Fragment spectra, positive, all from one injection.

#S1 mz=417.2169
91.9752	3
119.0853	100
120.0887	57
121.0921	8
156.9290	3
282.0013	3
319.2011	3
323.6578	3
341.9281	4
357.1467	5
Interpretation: Small ions: 119.0853 C9H11+. Ranked ion formulas (unconfirmed): C26H29N2O3+ 0.36. RT 223 s.

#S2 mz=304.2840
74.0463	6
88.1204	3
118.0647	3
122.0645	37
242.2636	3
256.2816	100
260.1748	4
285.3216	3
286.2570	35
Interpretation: Best ion formula, uncertain: C17H38NO3+. A better scan would help confirm this. Some main peaks are unassigned, so the spectrum may be mixed. RT 356 s.

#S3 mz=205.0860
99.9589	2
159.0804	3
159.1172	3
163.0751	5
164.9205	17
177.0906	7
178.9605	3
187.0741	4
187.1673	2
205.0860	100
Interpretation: Best ion formula, uncertain: C12H13O3+. RT 92 s.

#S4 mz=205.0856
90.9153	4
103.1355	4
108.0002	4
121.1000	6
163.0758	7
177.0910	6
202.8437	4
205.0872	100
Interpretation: Composition C12H13O3+; not identified further. RT 262 s.

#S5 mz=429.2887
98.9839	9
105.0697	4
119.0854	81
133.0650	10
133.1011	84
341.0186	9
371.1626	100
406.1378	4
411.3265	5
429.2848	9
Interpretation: Small ions: 133.1011 C10H13+, 119.0854 C9H11+. RT 264 s.

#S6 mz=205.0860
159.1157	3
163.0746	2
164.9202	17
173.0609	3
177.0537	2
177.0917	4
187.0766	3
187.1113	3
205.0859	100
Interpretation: Best ion formula, uncertain: C12H13O3+. RT 116 s.

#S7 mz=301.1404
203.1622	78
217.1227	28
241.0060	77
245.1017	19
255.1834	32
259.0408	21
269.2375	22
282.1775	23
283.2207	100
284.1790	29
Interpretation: Composition C16H22NaO4+; not identified further. This ion alone may not settle the call. Some main peaks are unassigned, so the spectrum may be mixed. RT 176 s.

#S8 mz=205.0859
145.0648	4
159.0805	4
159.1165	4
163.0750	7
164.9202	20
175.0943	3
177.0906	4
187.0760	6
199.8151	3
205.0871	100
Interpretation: Best ion formula, uncertain: C12H13O3+. RT 176 s.

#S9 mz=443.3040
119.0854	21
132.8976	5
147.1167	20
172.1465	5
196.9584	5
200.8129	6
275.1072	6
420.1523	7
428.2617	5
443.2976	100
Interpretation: Small ions: 147.1167 C11H15+, 119.0854 C9H11+. RT 291 s.

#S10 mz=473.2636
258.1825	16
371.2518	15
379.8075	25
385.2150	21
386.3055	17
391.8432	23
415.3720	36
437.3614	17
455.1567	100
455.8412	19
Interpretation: Best ion formula, uncertain: C26H37N2O6+. A better scan would help confirm this. Some main peaks are unassigned, so the spectrum may be mixed. RT 272 s.

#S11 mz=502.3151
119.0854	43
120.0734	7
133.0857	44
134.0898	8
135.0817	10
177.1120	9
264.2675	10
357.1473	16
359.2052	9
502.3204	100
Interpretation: Small ions: 133.0857 C6H13O3+, 119.0854 C9H11+. Often a marker: 133.0857 (polyethylene glycol unit); isomers are possible. RT 255 s.

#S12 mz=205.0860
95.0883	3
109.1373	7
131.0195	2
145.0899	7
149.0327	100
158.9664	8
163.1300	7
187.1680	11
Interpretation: Best ion formula, uncertain: C12H13O3+. A better scan would help confirm this. Some main peaks are unassigned, so the spectrum may be mixed. RT 105 s.

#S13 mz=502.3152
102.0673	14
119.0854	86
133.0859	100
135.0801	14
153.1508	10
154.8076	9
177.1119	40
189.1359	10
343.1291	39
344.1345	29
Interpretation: Small ions: 133.0859 C6H13O3+, 119.0854 C9H11+. Often a marker: 133.0859 (polyethylene glycol unit); isomers are possible. RT 224 s.

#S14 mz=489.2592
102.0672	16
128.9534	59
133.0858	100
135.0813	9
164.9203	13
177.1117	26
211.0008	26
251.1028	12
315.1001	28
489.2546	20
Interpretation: Small ions: 133.0858 C6H13O3+. Often a marker: 133.0858 (polyethylene glycol unit); isomers are possible. RT 178 s.

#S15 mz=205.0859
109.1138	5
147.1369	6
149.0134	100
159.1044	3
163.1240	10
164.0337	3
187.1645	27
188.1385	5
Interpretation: Best ion formula, uncertain: C12H13O3+. A better scan would help confirm this. Some main peaks are unassigned, so the spectrum may be mixed. RT 178 s.

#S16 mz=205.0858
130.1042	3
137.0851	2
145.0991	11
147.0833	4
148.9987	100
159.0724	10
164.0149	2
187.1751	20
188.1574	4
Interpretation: Best ion formula, uncertain: C12H13O3+. A better scan would help confirm this. Some main peaks are unassigned, so the spectrum may be mixed. RT 190 s.

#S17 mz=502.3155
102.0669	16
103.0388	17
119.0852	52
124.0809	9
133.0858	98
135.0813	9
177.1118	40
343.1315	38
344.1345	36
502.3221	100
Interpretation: Small ions: 133.0858 C6H13O3+, 119.0852 C9H11+, 103.0388 C4H7O3+. Often a marker: 133.0858 (polyethylene glycol unit); isomers are possible. RT 215 s.

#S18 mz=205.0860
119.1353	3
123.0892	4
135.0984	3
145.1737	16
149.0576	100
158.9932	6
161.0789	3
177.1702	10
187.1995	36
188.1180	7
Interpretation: Best ion formula, uncertain: C12H13O3+. A better scan would help confirm this. Some main peaks are unassigned, so the spectrum may be mixed. RT 118 s.

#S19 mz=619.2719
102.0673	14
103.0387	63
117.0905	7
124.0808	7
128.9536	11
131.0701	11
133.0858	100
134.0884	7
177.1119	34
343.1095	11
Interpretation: Small ions: 133.0858 C6H13O3+, 131.0701 C6H11O3+, 103.0387 C4H7O3+. Often a marker: 133.0858 (polyethylene glycol unit); isomers are possible. RT 169 s.

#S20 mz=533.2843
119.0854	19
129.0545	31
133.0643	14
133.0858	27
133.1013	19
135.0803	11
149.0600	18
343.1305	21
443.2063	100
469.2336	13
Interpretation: Small ions: 135.0803 C9H11O+, 133.1013 C10H13+, 133.0858 C6H13O3+, 129.0545 C6H9O3+, 119.0854 C9H11+. Often a marker: 133.0858 (polyethylene glycol unit); isomers are possible. RT 212 s.

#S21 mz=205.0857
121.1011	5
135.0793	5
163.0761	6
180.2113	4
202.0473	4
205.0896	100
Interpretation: Best ion formula, uncertain: C12H13O3+. A better scan would help confirm this. RT 222 s.

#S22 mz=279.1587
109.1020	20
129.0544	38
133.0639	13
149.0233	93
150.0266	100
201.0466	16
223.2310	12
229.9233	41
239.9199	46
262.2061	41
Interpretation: Composition C16H23O4+; not identified further. A better scan would help confirm this. RT 200 s.

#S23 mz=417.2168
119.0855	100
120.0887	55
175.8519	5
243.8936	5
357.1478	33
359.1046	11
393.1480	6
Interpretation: Small ions: 119.0855 C9H11+. Ranked ion formulas (unconfirmed): C26H29N2O3+ 0.30. RT 214 s.

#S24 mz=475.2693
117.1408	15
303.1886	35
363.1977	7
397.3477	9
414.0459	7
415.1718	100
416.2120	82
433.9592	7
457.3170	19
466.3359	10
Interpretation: Best ion formula, uncertain: C28H35N4O3+. A better scan would help confirm this. Some main peaks are unassigned, so the spectrum may be mixed. RT 231 s.

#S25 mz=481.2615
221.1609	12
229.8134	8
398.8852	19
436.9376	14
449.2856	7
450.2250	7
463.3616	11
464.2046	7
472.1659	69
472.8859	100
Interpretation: Best ion formula, uncertain: C20H42NaO11+. This ion alone may not settle the call. Some main peaks are unassigned, so the spectrum may be mixed. RT 159 s.

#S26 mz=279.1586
95.0850	2
111.0439	2
129.0546	16	C6H9O3+
133.0647	14	C9H9O+
149.0232	100	C8H5O3+
Interpretation: Likely formula C16H22O4 ([M+H]+, ion C16H23O4+). Confidence 0.97. RT 252 s.
Structure candidates for C16H22O4 [M+H]+, most likely first: Dibutyl phthalate, CCCCOC(=O)c1ccccc1C(=O)OCCCC: 30%; Diisobutyl phthalate, CC(C)COC(=O)c1ccccc1C(=O)OCC(C)C: 7%; MEHP, CCCCC(CC)COC(=O)c1ccccc1C(=O)O: 5%; something else: 58%

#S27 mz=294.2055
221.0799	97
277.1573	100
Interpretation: Composition C17H28NO3+; not identified further. Some main peaks are unassigned, so the spectrum may be mixed. RT 307 s.

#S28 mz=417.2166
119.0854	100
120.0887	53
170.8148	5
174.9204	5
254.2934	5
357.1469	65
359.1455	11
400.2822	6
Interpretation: Ranked ion formulas (unconfirmed): C26H29N2O3+ 0.55. If right, neutral C26H28N2O3, [M+H]+. Under C26H29N2O3+: fragments: 357.1469 C24H21O3+, 119.0854 C9H11+. RT 253 s.

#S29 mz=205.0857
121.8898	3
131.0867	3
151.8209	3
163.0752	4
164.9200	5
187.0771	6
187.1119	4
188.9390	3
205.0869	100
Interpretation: Best ion formula, uncertain: C12H13O3+. A better scan would help confirm this. RT 208 s.

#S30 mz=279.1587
96.0805	11
99.0437	2
111.0441	2
129.0546	15	C6H9O3+
133.0646	9	C9H9O+
149.0233	100	C8H5O3+
165.9778	18
279.1556	3	precursor
Interpretation: Likely formula C16H22O4 ([M+H]+, ion C16H23O4+). Confidence 1.00. RT 219 s.
Structure candidates for C16H22O4 [M+H]+, most likely first: Dibutyl phthalate, CCCCOC(=O)c1ccccc1C(=O)OCCCC: 22%; Diisobutyl phthalate, CC(C)COC(=O)c1ccccc1C(=O)OCC(C)C: 5%; something else: 73%

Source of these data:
Source: Homo sapiens
This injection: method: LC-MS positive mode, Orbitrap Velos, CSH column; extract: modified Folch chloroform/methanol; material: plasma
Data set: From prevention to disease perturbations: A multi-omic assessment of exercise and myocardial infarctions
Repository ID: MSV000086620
